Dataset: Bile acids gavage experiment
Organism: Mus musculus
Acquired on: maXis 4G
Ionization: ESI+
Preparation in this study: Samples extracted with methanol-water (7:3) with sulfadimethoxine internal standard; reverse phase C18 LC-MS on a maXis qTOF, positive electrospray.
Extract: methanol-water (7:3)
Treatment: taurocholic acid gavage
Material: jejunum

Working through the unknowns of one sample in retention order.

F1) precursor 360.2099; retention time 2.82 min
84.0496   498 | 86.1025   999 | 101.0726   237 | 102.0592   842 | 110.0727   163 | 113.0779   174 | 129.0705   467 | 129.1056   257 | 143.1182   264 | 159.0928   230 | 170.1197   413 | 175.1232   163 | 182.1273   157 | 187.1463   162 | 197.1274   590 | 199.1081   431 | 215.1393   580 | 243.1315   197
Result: Tentative composition C16H30N3O6+. This scan alone may not settle the call. Some main peaks are unassigned, so the spectrum may be mixed.

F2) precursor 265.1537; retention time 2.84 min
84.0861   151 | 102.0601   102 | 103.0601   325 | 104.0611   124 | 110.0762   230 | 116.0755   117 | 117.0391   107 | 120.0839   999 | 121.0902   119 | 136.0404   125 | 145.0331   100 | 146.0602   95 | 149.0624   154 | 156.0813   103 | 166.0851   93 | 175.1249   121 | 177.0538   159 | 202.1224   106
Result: C14H21N2O3+; most likely C14H20N2O3 as [M+H]+. No structure assigned. Some main peaks are unassigned, so the spectrum may be mixed.

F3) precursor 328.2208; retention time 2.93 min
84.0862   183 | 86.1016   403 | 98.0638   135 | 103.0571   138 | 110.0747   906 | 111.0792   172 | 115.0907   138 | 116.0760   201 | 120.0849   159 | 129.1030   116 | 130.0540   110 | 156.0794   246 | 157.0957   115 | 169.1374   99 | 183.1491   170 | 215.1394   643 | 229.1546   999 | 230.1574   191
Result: C16H30N3O4+; most likely C16H29N3O4 as [M+H]+. No structure assigned.

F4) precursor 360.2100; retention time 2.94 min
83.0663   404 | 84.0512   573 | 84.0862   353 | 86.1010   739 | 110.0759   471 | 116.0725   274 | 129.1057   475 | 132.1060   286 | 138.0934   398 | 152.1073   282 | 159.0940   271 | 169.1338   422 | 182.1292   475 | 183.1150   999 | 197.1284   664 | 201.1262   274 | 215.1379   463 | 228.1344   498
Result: Tentative composition C16H30N3O6+. Some main peaks are unassigned, so the spectrum may be mixed.

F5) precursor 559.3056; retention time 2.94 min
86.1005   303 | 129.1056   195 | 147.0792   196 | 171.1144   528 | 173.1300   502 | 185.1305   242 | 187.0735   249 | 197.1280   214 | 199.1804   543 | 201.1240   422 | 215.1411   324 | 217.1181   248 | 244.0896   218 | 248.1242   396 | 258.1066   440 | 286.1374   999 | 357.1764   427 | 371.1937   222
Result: C24H43N6O9+; most likely C24H42N6O9 as [M+H]+. No structure assigned. Likely class: Carboxylic acids and derivatives. This scan alone may not settle the call. Confidence 0.89.
Peak formulas, by exact mass: 371.1937 C16H27N4O6+; 357.1764 C15H25N4O6+; 248.1242 C9H18N3O5+; 217.1181 C9H17N2O4+; 215.1411 C13H17N3+•; 201.1240 C9H17N2O3+; 199.1804 C11H23N2O+; 197.1280 C10H17N2O2+; 187.0735 C8H7N6+; 147.0792 C8H9N3+•

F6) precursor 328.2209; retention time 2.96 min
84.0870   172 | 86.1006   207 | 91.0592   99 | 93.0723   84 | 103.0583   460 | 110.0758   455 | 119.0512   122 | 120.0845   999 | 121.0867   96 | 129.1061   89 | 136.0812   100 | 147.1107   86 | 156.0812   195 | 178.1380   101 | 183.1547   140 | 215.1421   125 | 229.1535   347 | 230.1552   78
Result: Tentative composition C16H30N3O4+. This scan alone may not settle the call. Some main peaks are unassigned, so the spectrum may be mixed.

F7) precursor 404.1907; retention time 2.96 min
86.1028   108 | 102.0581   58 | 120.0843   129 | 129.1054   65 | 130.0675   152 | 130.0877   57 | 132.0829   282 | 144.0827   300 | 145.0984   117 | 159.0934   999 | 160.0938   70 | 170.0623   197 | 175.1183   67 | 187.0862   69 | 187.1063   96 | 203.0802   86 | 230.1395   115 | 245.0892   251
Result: Ion formula C19H26N5O5+; adduct and structure open. This scan alone may not settle the call. Some main peaks are unassigned, so the spectrum may be mixed.

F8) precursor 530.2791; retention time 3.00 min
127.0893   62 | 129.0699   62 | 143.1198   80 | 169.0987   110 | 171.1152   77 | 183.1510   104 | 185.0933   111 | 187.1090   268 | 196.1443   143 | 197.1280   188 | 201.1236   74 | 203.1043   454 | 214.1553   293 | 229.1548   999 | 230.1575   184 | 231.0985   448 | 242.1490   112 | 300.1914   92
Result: C23H40N5O9+; most likely C23H39N5O9 as [M+H]+. No structure assigned. Likely class: Polypeptides. This scan alone may not settle the call. Confidence 0.88.
Peak formulas, by exact mass: 300.1914 C14H26N3O4+; 242.1490 C11H20N3O3+; 231.0985 C9H15N2O5+; 229.1548 C11H21N2O3+; 214.1553 C10H20N3O2+; 201.1236 C9H17N2O3+; 197.1280 C10H17N2O2+; 196.1443 C10H18N3O+; 129.0699 C10H9+

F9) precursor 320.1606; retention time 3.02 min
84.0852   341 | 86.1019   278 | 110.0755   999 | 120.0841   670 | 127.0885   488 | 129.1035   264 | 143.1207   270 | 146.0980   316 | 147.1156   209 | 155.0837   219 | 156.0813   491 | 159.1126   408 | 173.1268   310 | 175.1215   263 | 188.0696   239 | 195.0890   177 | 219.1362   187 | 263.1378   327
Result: Low-mass fragments fit 156.0813 C11H10N+. Formula: undetermined. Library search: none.

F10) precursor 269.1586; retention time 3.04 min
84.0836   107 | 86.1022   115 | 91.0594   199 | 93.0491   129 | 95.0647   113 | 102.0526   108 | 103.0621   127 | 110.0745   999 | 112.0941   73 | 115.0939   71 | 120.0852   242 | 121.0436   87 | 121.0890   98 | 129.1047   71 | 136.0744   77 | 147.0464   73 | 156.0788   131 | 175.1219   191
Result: Tentative composition C12H21N4O3+. This scan alone may not settle the call. Some main peaks are unassigned, so the spectrum may be mixed.

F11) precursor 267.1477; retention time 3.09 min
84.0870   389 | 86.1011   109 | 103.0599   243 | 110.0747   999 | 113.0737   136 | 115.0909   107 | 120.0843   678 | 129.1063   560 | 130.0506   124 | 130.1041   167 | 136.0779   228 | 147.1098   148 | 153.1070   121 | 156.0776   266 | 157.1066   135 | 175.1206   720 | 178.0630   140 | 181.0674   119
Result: Low-mass fragments fit 130.0506 C5H8NO3+. Formula: undetermined. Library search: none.

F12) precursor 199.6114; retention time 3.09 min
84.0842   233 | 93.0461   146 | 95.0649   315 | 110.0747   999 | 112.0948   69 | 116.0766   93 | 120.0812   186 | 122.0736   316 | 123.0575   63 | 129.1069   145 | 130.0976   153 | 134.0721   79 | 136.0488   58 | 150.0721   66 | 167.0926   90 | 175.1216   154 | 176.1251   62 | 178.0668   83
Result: Formula: undetermined. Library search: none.

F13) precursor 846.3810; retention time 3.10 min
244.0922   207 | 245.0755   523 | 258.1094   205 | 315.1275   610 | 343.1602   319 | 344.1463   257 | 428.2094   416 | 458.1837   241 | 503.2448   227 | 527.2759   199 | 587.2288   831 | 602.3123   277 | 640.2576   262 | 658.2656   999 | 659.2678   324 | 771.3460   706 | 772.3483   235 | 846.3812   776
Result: Tentative composition C34H56N9O16+. Confidence 0.65.
Peak formulas, by exact mass: 846.3812 C34H56N9O16+ precursor; 527.2759 C29H39N2O7+; 244.0922 C9H14N3O5+

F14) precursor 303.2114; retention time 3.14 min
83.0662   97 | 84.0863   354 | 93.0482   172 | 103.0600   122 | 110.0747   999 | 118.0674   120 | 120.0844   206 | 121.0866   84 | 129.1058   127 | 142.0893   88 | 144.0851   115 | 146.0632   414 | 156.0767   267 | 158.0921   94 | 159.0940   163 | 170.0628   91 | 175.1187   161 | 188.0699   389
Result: Formula: undetermined. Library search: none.

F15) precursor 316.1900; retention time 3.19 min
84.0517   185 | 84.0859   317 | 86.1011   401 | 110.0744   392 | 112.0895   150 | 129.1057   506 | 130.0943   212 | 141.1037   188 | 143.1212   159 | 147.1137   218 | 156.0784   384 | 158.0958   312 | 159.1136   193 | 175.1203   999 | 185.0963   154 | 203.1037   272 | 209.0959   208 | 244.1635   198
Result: Tentative composition C19H26NO3+. This spectrum alone may not be enough to confirm it. Some main peaks are unassigned, so the spectrum may be mixed.
